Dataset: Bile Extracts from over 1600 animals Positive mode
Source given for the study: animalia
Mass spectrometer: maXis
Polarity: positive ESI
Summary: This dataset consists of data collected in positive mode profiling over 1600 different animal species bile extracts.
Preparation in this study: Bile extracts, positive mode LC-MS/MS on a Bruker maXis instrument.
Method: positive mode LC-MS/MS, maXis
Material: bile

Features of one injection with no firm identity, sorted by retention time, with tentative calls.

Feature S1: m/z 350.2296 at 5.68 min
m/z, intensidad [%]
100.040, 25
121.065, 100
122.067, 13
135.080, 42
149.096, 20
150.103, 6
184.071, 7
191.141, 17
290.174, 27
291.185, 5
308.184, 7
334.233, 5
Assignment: Ion formula probably C20H32NO4+. (p = 0.56).
Peaks:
- 100.040: C4H6NO2+
- 121.065: C8H9O+
- 135.080: C9H11O+
- 149.096: C10H13O+
- 191.141: C13H19O+
- 290.174: C17H24NO3+ (C3H8O lost)
- 308.184: C17H26NO4+ (C3H6 lost)

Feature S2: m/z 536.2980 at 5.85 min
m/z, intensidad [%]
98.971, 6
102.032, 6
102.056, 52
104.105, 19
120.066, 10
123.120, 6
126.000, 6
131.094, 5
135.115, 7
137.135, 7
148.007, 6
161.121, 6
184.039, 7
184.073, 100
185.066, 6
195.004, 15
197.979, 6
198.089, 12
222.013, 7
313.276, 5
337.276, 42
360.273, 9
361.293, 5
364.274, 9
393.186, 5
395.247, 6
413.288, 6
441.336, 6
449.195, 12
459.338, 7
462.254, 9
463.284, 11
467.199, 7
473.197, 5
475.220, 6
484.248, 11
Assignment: Small ions: 104.105 C5H14NO+, 102.056 C4H8NO2+. Often a marker: 104.105 (choline); isomers are possible.

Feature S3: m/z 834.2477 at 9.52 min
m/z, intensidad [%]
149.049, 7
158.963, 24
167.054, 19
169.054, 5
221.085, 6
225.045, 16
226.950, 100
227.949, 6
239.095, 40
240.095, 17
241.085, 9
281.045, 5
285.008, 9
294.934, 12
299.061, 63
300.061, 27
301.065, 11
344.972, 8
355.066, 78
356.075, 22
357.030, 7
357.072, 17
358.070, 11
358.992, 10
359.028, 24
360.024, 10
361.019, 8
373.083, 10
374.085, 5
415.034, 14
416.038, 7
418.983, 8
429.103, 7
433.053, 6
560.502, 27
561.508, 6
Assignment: Likely siloxane background ion. (p = 0.95)

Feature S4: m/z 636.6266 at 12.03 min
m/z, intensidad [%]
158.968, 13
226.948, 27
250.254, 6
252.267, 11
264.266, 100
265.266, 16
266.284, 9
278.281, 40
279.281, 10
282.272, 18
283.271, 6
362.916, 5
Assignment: Likely formula C41H81NO3 ([M+H]+, ion C41H82NO3+). Class: Sphingolipids. This scan alone may not settle the call. (p = 0.89).
Peaks:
- 250.254: C17H32N+
- 252.267: C17H34N+
- 264.266: C18H34N+
- 266.284: C18H36N+
- 278.281: C19H36N+
